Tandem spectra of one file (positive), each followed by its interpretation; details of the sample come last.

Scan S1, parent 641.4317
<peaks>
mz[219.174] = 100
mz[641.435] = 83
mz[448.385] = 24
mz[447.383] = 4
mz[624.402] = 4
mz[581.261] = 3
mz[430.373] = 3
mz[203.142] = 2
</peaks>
Tentative formulas, best first: C36H57N4O6+ (score 0.11, explains 79%). RT 3.4 min.

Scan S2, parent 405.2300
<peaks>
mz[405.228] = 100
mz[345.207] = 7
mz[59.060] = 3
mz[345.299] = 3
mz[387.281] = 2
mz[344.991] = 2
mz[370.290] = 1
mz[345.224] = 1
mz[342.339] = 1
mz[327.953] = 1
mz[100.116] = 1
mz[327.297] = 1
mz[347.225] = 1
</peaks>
Neutral losses: C2H4O2 to 345.207. Small ions: 59.060 C2H7N2+. RT 3.1 min.

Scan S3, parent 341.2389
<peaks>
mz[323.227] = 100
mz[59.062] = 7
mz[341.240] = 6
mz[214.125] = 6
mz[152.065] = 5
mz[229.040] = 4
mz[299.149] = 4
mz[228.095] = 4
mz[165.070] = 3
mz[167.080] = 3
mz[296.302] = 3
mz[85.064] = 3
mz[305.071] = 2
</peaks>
Probably not a sample metabolite as such: calcium adduct ion, CaC18H37O3+. Estimated probability 0.53. RT 3.1 min.

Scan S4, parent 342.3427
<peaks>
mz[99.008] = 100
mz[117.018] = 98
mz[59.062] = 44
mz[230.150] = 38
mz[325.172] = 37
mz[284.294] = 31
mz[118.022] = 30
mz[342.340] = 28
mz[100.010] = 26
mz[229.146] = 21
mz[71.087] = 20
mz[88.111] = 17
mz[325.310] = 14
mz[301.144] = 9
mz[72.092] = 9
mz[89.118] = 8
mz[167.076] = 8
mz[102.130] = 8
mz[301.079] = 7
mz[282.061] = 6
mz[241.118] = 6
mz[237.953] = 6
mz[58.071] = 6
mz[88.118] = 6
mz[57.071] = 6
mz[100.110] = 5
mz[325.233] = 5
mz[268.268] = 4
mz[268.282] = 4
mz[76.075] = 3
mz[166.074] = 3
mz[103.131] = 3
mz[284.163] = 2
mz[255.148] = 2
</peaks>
Small ions: 99.008 C4H3O3+, 57.071 C4H9+. RT 3.5 min.

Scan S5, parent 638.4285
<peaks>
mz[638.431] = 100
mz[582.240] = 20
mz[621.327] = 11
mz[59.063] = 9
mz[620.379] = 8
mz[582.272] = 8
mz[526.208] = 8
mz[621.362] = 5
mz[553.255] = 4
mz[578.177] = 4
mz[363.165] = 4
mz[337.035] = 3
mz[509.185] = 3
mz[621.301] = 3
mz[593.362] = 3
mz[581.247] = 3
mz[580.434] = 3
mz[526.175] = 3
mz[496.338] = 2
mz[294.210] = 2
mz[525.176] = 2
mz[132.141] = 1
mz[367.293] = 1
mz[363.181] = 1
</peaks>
Tentative composition C30H65KNO10+. Another ion of the same compound would help confirm this. RT 3.1 min.

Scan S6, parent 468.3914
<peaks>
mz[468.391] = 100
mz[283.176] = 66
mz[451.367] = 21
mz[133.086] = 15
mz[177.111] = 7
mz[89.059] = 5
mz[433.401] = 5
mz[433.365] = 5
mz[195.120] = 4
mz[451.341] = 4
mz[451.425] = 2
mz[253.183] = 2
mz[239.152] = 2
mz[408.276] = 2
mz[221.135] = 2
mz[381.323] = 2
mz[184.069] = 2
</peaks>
Tentatively Hexaethylene glycol monododecyl ether, CCCCCCCCCCCCOCCOCCOCCOCCOCCOCCO or a related isomer (C24H50O7, [M+NH4]+). Estimated probability 0.51. RT 3.4 min.
Structure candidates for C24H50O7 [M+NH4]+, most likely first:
  Hexaethylene glycol monododecyl ether, CCCCCCCCCCCCOCCOCCOCCOCCOCCOCCO: 27%
  CCCCCCCCCCC(C)OCCOCCOCCOCCOCCOCCO (in silico): 4%
  CCCCCCCC(CCCC)OCCOCCOCCOCCOCCOCCO: 3%
  none of these: 66%
Assigned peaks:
  m/z 283.176 C12H27O7+
  m/z 451.367 C24H51O7+ loss of NH3
  m/z 468.391 precursor

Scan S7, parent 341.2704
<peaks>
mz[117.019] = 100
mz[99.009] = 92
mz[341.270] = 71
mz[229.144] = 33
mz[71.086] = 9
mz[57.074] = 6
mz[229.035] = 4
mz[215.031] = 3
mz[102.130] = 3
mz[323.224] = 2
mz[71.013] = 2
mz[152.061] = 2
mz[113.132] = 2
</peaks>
[M+H]+ of C20H36O4, probably Bis(2-ethylhexyl), CCCCC(CC)COC(=O)C=CC(=O)OCC(CC)CCCC. Estimated probability 0.80. RT 3.5 min.
Structure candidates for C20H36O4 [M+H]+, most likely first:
  Bis(2-ethylhexyl), CCCCC(CC)COC(=O)C=CC(=O)OCC(CC)CCCC: 80%
  none of these: 20%
Assigned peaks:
  m/z 71.086 C5H11+
  m/z 99.009 C4H3O3+
  m/z 117.019 C4H5O4+
  m/z 229.144 C12H21O4+
  m/z 341.270 precursor

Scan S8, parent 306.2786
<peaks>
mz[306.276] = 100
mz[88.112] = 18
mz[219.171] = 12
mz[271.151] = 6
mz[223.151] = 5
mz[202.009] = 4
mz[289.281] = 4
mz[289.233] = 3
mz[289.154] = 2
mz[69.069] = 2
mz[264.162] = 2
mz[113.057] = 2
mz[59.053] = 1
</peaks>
Small ions: 88.112 C5H14N+, 69.069 C5H9+. RT 3.5 min.

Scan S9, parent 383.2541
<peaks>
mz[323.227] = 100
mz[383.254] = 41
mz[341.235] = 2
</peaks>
Tentative composition C20H40KO4+. Another ion of the same compound would help confirm this. Much of the strong signal is not assigned to this ion. RT 3.1 min.

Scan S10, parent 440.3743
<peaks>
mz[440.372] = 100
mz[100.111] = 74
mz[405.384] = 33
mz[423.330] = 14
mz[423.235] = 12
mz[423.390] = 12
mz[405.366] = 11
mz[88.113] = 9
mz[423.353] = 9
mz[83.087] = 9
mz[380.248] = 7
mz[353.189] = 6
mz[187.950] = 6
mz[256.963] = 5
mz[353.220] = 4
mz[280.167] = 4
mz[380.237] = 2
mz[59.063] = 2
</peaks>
Tentative composition C26H50NO4+. RT 3.5 min.

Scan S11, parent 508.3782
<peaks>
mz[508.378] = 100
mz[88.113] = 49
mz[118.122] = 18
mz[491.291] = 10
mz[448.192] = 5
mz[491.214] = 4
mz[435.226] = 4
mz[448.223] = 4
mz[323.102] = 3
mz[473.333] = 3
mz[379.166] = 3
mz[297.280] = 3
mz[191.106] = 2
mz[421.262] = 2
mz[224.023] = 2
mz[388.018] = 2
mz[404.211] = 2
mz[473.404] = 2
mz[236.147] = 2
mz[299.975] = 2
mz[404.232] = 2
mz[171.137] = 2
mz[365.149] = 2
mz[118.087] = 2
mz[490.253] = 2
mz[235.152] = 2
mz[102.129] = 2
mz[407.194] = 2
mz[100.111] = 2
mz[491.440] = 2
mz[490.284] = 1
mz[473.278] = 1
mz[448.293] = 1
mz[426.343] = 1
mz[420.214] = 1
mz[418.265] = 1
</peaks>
Tentative formulas, best first: C26H55NO6P+ (score 0.27, explains 41%); C33H50NO3+ (score 0.11, explains 42%). Small ions: 118.122 C6H16NO+, 88.113 C5H14N+. RT 3.4 min.

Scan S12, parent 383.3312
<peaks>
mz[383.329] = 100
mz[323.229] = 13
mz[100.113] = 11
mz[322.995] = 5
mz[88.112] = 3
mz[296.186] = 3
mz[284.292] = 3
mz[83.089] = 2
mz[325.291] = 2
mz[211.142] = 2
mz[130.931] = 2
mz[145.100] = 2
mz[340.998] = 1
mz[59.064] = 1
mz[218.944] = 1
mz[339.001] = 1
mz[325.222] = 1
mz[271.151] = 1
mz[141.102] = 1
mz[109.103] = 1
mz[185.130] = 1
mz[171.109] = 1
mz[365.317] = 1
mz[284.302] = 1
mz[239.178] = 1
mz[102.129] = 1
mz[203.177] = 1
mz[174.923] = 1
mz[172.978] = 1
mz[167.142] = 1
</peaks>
Small ions: 109.103 C8H13+, 100.113 C6H14N+, 88.112 C5H14N+. RT 3.4 min.

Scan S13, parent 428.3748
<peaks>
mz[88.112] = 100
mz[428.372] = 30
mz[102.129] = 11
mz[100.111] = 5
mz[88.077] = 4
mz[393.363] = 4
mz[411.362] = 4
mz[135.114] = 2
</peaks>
Tentative composition C25H50NO4+. Estimated probability 0.64. RT 3.5 min.
Assigned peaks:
  m/z 88.077 C4H10NO+
  m/z 88.112 C5H14N+
  m/z 102.129 C6H16N+
  m/z 428.372 precursor

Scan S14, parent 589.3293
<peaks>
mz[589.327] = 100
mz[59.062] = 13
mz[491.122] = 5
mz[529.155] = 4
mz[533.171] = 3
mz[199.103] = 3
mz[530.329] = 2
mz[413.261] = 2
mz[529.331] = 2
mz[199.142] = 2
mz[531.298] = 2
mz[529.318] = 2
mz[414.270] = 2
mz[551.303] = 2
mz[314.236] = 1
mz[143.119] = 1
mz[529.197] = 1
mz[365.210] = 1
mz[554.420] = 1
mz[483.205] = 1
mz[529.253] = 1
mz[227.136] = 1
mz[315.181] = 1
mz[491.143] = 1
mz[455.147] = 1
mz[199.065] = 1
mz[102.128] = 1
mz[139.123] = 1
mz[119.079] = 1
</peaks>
Small ions: 143.119 C7H15N2O+, 102.128 C6H16N+. RT 3.6 min.

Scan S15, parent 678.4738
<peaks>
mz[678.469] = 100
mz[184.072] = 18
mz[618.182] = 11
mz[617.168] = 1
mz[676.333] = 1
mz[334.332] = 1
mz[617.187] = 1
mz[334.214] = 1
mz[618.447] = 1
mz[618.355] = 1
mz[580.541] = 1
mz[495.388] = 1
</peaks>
A weak lead: PC 27:1;O, C35H68NO9P, [M+H]+. Estimated probability 0.66. RT 3.1 min.
Assigned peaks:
  m/z 184.072 C5H15NO4P+
  m/z 334.214 C16H33NO4P+
  m/z 678.469 precursor

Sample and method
Organism or sample type: Rattus norvegicus
Sample: time: 106 week of age; material: plasma; treatment: 8 weeks exercise training; strain: low responder to training (LRT); method: RP LC-QTOF; sex: Female
Project: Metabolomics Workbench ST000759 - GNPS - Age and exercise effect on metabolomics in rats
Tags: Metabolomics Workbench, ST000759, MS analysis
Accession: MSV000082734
